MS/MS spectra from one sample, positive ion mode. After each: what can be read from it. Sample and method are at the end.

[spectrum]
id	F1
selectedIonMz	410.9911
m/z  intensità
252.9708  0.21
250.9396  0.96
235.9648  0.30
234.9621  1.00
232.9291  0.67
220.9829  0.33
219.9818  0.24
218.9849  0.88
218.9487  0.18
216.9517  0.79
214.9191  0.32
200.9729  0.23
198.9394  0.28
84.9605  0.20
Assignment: Likely inorganic or metal-containing ion. RT 0.2 min.

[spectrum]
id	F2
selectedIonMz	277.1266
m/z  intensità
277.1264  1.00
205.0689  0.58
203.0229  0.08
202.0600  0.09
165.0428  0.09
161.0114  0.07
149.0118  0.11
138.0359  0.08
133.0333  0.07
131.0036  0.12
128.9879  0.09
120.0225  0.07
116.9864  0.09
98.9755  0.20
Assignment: No annotation. RT 0.5 min.

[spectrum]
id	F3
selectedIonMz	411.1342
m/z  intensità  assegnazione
411.1331  1.00  C17H23N4O6S+ precursor
288.0543  0.27  C11H14NO6S+
277.0571  0.14  C11H9N4O5+
239.0454  0.08  C5H11N4O5S+
224.0926  0.34  C11H14NO4+
221.0336  0.43  C5H9N4O4S+
204.0439  0.74  C6H10N3O3S+
203.0230  0.14  C5H7N4O3S+
186.0339  0.22
156.0108  0.18
124.0872  0.54  C6H10N3+
122.0599  0.11  C7H8NO+
108.0446  0.40  C6H6NO+
92.0496  0.15  C6H6N+
Assignment: Likely formula C17H22N4O6S ([M+H]+, ion C17H23N4O6S+). RT 1.7 min.
Candidates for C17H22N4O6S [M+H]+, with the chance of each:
Cc1cc(C)nc(NS(=O)(=O)c2ccc(NC3OCC(O)C(O)C3O)cc2)n1 (in silico) (0.16)
Cc1cc(C)nc(NS(=O)(=O)c2ccc(NC3OC(CO)C(O)C3O)cc2)n1 (in silico) (0.04)
something else (0.80)

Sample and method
Organism: Malus domestica
Mass spectrometer: maXis
Extract: ethanol-water (9:1)
Strain: Fuji
Method: maXis Impact HD, C18, positive
Material: apple cider
Repository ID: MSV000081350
